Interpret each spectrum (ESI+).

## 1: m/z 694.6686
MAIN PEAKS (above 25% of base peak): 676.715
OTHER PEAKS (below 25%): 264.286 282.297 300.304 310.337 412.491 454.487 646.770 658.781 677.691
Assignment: Reads as inorganic or metal-containing ion. It comes off at 1535 s.

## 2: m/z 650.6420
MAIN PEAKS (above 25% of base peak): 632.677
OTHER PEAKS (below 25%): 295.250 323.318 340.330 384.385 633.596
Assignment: Ion formula probably C42H84NO3+. It comes off at 1537 s.

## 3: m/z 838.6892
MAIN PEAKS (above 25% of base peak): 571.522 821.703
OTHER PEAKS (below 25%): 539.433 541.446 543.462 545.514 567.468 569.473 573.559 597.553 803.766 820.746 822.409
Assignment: Ion formula probably C53H92NO6+. It comes off at 1537 s.

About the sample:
Source given for the study: soil microbial community
MS platform: LTQ Orbitrap Velos Pro
Sample: time: 180 min after wet-up; method: LC-MS/MS positive mode, reversed-phase lipidomics; material: arid grassland soil; treatment: rewetting with water to 19% gravimetric water
Project: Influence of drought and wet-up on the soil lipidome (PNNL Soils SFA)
